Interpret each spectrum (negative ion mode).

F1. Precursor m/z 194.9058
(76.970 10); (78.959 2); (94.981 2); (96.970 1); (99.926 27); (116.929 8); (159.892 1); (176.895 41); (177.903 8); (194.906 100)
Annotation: Likely inorganic or metal-containing ion. Retention 498 s. CE 77.

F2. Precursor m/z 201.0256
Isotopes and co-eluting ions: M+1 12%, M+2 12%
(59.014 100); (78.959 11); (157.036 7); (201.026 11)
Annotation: Candidate ion formulas, none certain: C5H13O4S2- (score 0.11, explains 48%). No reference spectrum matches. Retention 499 s. CE 77.

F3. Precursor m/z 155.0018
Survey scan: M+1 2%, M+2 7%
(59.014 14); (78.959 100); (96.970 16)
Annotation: Likely inorganic or metal-containing ion. Retention 505 s. CE 77.

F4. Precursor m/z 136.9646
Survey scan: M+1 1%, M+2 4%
(78.959 92) (O3P- loss of C2H2O2); (94.980 6); (136.965 100) (C2H2O5P- (precursor))
Annotation: Best ion formula, uncertain: C2H2O5P-. Retention 497 s. CE 77.
Candidates for C2H3O5P [M-H]-, with the chance of each: O=C1COP(=O)(O)O1 (in silico), p=11% | none of these, p=89%

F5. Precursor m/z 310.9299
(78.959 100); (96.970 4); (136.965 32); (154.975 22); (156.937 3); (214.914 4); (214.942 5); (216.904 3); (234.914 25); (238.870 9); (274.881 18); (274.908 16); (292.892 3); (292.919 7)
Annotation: Likely inorganic or metal-containing ion. Retention 497 s. CE 77.

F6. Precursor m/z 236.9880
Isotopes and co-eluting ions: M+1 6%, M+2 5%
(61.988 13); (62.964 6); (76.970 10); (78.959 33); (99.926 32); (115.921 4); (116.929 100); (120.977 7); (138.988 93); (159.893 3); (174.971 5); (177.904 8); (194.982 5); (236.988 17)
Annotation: Likely inorganic or metal-containing ion. Retention 503 s. CE 77.

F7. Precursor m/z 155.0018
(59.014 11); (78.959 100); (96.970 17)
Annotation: Likely inorganic or metal-containing ion. The spectrum may be mixed. Retention 500 s. CE 77.

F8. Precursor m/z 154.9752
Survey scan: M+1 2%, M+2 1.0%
(59.014 16) (C2H3O2- acetate or sugar cross-ring ion); (78.959 100) (O3P- metaphosphate); (96.970 16) (H2O4P- dihydrogen phosphate); (154.975 5) (C2H4O6P- (precursor))
Annotation: Likely 2-Phosphoglycolic Acid, O=C(O)COP(=O)(O)O (C2H5O6P, [M-H]-). Retention 497 s. CE 77.
Candidates for C2H5O6P [M-H]-, with the chance of each: 2-Phosphoglycolic Acid, O=C(O)COP(=O)(O)O, p=82% | none of these, p=18%

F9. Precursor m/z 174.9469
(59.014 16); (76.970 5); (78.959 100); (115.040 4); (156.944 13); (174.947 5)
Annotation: Likely inorganic or metal-containing ion. Retention 501 s. CE 77.

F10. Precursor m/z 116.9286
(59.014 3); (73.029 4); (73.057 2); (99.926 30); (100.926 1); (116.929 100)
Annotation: No confident formula. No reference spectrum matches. Retention 500 s. CE 77.

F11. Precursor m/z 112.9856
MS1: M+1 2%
(68.996 100) (CF3- loss of CO2); (95.952 5); (112.986 13) (C2F3O2- (precursor))
Annotation: Likely Trifluoroacetic acid, O=C(O)C(F)(F)F (C2HF3O2, [M-H]-). Retention 499 s. CE 77.
Candidates for C2HF3O2 [M-H]-, with the chance of each: Trifluoroacetic acid, O=C(O)C(F)(F)F, p=81% | none of these, p=19%

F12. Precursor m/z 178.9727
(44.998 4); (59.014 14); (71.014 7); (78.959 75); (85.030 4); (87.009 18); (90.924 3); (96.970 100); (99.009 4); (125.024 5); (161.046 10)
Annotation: Reads as salt cluster ion (C2H5O6PNa-). The spectrum may be mixed. Retention 500 s. CE 77.

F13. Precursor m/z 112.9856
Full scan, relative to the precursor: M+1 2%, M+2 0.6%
(68.996 100) (CF3- loss of CO2); (95.952 5); (112.986 14) (C2F3O2- (precursor))
Annotation: Likely Trifluoroacetic acid, O=C(O)C(F)(F)F (C2HF3O2, [M-H]-). Retention 504 s. CE 77.
Candidates for C2HF3O2 [M-H]-, with the chance of each: Trifluoroacetic acid, O=C(O)C(F)(F)F, p=81% | none of these, p=19%

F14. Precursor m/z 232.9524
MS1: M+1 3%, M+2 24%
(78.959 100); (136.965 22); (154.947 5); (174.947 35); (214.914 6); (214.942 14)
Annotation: Likely inorganic or metal-containing ion. Retention 500 s. CE 77.

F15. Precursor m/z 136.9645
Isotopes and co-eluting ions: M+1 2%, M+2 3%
(78.959 93) (O3P- loss of C2H2O2); (94.981 4); (136.965 100) (C2H2O5P- (precursor))
Annotation: Best ion formula, uncertain: C2H2O5P-. Retention 502 s. CE 77.
Candidates for C2H3O5P [M-H]-, with the chance of each: O=C1COP(=O)(O)O1 (in silico), p=11% | none of these, p=89%

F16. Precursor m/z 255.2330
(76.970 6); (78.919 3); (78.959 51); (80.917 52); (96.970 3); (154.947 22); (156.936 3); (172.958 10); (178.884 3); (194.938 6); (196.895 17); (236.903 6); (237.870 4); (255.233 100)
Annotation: Best ion formula, uncertain: C16H31O2-. Much of the strong signal is not assigned to this ion. The spectrum may be mixed. Retention 499 s. CE 77.

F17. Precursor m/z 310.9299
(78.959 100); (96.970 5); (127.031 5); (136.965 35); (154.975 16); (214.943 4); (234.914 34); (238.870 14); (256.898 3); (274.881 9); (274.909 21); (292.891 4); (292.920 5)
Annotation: Likely inorganic or metal-containing ion. Retention 502 s. CE 77.

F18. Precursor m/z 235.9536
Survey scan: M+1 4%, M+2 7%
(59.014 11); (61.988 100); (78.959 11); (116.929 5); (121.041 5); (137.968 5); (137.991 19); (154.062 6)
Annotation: No confident formula. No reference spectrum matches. Retention 502 s. CE 77.

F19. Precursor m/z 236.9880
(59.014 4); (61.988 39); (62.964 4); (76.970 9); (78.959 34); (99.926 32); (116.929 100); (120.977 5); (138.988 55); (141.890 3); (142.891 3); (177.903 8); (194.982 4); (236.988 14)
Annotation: Likely inorganic or metal-containing ion. The spectrum may be mixed. Retention 498 s. CE 77.

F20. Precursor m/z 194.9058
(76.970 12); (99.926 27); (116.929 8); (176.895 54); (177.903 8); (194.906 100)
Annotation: Likely inorganic or metal-containing ion. Retention 503 s. CE 77.

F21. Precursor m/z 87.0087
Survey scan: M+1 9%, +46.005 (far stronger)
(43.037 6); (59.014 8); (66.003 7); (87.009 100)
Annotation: The ion is C3H3O3-. Retention 496 s. CE 77.

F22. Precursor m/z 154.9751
(59.014 15) (C2H3O2- acetate or sugar cross-ring ion); (78.959 100) (O3P- metaphosphate); (96.970 16) (H2O4P- dihydrogen phosphate); (154.975 6) (C2H4O6P- (precursor))
Annotation: Likely 2-Phosphoglycolic Acid, O=C(O)COP(=O)(O)O (C2H5O6P, [M-H]-). The spectrum may be mixed. Retention 502 s. CE 77.
Candidates for C2H5O6P [M-H]-, with the chance of each: 2-Phosphoglycolic Acid, O=C(O)COP(=O)(O)O, p=82% | none of these, p=18%

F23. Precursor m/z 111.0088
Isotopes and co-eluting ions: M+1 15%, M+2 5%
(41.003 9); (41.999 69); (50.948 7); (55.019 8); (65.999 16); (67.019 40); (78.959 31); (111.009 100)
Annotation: Neutral losses: CO2 to 67.019. By mass alone: 67.019 C4H3O-, 55.019 C3H3O-, 41.003 C2HO-. No confident formula. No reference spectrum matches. Retention 501 s. CE 77.

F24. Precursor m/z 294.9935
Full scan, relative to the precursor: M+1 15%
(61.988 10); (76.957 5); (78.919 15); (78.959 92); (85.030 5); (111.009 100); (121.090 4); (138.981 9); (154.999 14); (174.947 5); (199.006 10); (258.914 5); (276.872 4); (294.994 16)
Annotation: By mass alone: 111.009 C5H3O3-, 85.030 C4H5O2-. Candidate ion formulas, none certain: C12H9O5P2- (score 0.15, explains 53%). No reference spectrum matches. Retention 498 s. CE 77.

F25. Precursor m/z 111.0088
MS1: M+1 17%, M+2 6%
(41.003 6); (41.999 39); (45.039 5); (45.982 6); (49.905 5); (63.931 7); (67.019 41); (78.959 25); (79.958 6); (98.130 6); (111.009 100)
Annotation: Neutral losses: CO2 to 67.019. By mass alone: 67.019 C4H3O-, 41.003 C2HO-. No confident formula. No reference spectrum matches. Retention 496 s. CE 77.

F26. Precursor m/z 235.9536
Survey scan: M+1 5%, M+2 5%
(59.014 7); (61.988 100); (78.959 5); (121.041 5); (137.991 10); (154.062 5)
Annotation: No confident formula. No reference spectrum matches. Retention 497 s. CE 77.

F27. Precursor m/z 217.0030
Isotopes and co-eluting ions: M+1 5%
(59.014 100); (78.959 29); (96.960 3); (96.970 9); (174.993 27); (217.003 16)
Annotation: Neutral losses: C2H2O to 174.993. By mass alone: 59.014 C2H3O2-. Candidate ion formulas, none certain: C4H11O6P2- (score 0.27, explains 58%). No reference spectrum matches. Retention 503 s. CE 77.

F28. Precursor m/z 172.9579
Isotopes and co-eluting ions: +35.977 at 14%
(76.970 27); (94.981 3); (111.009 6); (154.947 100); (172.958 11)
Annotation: Neutral losses: H2O to 154.947. Candidate ion formulas, none certain: C5H2ClN2OS- (score 0.24, explains 45%). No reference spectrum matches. Retention 503 s. CE 77.

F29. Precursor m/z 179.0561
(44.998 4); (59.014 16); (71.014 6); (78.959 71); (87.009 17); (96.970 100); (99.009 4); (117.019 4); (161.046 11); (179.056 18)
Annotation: The ion is C6H11O6-. Much of the strong signal is not assigned to this ion. The spectrum may be mixed. Retention 503 s. CE 77.

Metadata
Organism or sample type: Mus musculus
MS platform: Thermo orbitrap exploris 240
Preparation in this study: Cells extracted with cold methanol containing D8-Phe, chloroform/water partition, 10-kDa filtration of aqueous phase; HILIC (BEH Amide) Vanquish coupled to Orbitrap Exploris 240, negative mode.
Material: differentiated brown adipocytes
Treatment: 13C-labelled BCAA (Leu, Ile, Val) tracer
Time: 6 h
Genotype: MBC knockout
Run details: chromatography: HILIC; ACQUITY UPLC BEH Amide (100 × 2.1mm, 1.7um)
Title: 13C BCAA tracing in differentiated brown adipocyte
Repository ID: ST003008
